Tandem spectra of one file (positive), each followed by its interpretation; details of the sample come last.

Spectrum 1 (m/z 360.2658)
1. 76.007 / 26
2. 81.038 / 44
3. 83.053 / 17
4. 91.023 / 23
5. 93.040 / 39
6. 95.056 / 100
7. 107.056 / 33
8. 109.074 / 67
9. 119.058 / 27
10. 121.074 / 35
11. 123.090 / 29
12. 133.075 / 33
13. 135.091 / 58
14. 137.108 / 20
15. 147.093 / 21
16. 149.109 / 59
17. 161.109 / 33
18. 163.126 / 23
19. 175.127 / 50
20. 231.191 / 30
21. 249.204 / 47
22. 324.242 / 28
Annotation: Fragments with one fitting formula: 137.108 C8H13N2+, 135.091 C8H11N2+, 133.075 C8H9N2+. RT 230 s.

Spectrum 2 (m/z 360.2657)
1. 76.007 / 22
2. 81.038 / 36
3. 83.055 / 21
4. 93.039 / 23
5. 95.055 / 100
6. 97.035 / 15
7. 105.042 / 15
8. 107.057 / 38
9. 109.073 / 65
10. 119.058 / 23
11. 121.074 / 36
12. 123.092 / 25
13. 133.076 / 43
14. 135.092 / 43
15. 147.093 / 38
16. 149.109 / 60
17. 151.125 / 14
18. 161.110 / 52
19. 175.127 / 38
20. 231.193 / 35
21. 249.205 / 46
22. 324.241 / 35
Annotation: Fragments with one fitting formula: 133.076 C8H9N2+, 123.092 C7H11N2+. RT 232 s.

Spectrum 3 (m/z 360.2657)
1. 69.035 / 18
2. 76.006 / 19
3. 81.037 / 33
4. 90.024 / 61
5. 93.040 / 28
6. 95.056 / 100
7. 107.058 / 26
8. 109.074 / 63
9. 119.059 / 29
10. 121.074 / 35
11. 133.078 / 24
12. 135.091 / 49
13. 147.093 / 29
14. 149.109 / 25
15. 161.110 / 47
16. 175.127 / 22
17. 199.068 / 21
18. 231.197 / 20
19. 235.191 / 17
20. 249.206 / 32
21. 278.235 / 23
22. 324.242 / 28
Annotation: Fragments with one fitting formula: 135.091 C8H11N2+. RT 224 s.

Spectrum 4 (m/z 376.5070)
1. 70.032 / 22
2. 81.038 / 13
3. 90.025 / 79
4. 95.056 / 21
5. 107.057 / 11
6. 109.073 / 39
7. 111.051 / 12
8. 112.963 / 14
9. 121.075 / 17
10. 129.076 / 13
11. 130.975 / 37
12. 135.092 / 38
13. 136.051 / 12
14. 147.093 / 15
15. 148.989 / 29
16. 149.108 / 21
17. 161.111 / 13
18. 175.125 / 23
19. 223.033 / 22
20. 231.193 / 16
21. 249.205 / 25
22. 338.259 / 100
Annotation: Likely inorganic or metal-containing ion. A better scan would help confirm this. Estimated probability 0.78. RT 235 s.

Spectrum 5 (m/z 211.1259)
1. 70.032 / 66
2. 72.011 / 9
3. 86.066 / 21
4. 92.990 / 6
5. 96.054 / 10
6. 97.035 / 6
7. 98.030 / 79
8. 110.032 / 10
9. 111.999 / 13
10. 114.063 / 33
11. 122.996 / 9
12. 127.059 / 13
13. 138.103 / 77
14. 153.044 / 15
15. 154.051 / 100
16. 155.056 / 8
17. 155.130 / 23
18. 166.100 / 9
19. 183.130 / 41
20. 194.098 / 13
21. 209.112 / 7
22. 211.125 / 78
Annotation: Mass differences fit NH3 to 194.098, CO to 183.130. RT 230 s.

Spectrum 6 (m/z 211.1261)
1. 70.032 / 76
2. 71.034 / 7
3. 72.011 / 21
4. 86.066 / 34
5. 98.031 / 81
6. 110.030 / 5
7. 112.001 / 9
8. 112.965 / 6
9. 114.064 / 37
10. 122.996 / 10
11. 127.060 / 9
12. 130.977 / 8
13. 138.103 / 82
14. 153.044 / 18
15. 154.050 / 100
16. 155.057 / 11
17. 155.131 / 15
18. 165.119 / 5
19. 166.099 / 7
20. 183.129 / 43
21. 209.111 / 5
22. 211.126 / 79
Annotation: Unassigned. RT 235 s.

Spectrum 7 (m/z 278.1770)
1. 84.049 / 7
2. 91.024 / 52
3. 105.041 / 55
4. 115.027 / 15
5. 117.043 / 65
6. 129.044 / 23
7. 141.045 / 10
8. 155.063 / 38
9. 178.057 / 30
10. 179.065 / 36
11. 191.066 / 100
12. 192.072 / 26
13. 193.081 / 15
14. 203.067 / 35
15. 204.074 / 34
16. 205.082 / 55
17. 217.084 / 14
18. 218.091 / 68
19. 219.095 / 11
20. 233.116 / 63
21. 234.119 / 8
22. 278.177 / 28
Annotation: No annotation. RT 228 s.

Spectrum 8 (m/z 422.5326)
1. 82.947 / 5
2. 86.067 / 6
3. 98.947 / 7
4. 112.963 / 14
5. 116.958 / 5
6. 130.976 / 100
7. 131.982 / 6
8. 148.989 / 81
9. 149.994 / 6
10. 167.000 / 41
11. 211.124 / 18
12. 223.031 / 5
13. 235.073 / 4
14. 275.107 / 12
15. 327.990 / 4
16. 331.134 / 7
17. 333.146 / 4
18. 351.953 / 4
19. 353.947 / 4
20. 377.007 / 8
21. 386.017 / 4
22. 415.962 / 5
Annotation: Likely inorganic or metal-containing ion. Estimated probability 0.80. RT 240 s.

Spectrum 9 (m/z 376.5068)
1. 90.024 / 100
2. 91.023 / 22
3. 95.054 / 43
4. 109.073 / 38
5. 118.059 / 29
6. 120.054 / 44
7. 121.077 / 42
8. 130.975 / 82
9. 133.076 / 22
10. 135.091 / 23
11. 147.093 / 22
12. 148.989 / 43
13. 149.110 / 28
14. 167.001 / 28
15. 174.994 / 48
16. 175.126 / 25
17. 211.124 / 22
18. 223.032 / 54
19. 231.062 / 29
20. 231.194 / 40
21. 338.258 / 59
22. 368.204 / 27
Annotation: Likely inorganic or metal-containing ion. A better scan would help confirm this. Estimated probability 0.78. RT 229 s.

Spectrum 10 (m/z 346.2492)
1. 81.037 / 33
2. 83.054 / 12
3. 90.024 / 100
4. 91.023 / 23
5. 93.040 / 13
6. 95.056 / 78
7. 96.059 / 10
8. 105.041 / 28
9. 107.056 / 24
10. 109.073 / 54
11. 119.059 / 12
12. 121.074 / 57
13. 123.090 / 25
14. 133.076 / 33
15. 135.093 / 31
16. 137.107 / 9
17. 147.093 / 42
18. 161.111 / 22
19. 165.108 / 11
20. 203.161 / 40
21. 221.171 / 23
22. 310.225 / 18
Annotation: Fragments with one fitting formula: 137.107 C8H13N2+, 133.076 C8H9N2+. RT 214 s.

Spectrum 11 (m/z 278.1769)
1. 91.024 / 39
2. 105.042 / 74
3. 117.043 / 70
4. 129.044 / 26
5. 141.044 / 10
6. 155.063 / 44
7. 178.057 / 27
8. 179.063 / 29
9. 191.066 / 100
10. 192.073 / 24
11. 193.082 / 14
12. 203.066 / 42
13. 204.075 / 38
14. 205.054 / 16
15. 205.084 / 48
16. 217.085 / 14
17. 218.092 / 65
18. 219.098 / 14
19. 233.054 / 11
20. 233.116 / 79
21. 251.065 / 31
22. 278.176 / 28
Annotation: Not annotated. RT 234 s.

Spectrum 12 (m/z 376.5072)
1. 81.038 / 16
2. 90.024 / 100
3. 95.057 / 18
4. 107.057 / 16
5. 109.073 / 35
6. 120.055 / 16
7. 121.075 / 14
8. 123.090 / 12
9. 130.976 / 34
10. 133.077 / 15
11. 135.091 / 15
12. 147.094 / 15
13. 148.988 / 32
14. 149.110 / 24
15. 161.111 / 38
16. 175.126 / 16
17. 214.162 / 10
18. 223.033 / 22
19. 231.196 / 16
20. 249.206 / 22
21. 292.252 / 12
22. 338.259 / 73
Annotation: Likely inorganic or metal-containing ion. A better scan would help confirm this. Estimated probability 0.78. RT 232 s.

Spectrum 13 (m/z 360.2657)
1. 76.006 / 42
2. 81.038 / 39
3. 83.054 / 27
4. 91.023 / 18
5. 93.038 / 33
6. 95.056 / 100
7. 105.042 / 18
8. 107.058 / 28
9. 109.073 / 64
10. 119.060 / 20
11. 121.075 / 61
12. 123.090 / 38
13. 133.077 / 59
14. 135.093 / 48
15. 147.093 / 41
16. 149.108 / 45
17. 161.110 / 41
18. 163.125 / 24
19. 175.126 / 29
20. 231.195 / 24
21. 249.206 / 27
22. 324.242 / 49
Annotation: Fragments with one fitting formula: 133.077 C8H9N2+, 119.060 C7H7N2+. RT 233 s.

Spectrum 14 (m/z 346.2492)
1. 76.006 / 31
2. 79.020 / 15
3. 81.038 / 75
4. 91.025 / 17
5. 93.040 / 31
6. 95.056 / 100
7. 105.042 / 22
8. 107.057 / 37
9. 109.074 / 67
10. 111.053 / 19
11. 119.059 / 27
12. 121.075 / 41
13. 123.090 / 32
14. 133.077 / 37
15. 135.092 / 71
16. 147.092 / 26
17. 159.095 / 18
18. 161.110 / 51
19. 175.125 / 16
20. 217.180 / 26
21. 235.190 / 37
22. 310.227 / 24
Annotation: Mass differences fit 2 H2O to 310.227. Fragments with one fitting formula: 147.092 C9H11N2+, 135.092 C8H11N2+, 121.075 C7H9N2+. RT 218 s.

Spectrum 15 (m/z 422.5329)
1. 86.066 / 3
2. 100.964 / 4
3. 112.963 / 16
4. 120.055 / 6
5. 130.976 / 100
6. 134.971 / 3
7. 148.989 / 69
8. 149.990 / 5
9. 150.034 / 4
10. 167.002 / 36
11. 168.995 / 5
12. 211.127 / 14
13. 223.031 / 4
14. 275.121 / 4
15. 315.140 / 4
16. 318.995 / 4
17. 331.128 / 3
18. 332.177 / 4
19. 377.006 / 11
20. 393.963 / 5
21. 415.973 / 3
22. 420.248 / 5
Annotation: Likely inorganic or metal-containing ion. Estimated probability 0.80. RT 239 s.

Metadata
Organism or sample type: Bacillus sp.
Acquired on: impact HD
Preparation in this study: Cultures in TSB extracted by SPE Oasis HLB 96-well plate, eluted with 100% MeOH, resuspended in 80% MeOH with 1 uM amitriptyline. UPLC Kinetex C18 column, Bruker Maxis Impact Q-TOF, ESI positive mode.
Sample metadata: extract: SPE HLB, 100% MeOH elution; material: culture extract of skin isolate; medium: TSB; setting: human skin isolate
Dataset: Human Skin Microbiome Isolates
Accession: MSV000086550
